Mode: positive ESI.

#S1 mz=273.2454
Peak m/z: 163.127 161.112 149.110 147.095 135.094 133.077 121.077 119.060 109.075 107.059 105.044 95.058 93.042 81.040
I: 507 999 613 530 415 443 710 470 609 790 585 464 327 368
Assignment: Unassigned. It comes off at 7.3 min.

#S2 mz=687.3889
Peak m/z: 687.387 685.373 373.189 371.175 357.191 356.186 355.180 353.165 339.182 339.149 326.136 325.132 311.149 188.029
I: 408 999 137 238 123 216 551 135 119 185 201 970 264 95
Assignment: Ranked ion formulas (unconfirmed): C34H59N2O10S+ 0.12. It comes off at 7.4 min.

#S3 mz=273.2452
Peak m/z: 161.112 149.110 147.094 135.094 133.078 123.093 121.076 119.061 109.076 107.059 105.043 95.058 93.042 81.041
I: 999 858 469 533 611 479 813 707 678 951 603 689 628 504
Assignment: No annotation. It comes off at 7.4 min.

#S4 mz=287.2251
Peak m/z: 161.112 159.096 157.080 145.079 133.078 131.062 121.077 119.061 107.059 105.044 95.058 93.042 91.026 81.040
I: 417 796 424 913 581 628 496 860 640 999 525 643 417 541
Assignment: By mass alone: 119.061 C7H7N2+. It comes off at 7.5 min.

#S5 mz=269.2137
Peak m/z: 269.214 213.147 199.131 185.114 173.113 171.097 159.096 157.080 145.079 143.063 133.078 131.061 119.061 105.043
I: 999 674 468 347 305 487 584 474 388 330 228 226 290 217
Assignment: Not annotated. It comes off at 7.5 min.

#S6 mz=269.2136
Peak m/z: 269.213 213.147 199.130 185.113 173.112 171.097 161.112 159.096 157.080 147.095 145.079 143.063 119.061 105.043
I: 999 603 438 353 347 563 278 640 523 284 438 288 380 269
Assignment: Unknown. It comes off at 7.5 min.

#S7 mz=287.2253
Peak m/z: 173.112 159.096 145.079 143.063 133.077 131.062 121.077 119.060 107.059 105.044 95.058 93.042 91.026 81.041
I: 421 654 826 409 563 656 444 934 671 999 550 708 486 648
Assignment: Not annotated. It comes off at 7.6 min.

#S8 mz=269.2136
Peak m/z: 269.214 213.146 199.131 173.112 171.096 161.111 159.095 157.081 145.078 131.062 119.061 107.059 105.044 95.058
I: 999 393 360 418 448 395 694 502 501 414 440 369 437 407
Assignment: No annotation. It comes off at 7.6 min.

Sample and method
Organism or sample type: Sarcophyton glaucum
Instrument: maXis
Run details: method: C18 reverse phase, ESI positive, maXis; latitude and longitude as deposited: 7.70 N, 134.56 E; material: soft coral tissue, dried; extract: dichloromethane-methanol (1:1); genotype: clade D
Project: Sarcophyton coral samples from Palau
Tags: coral
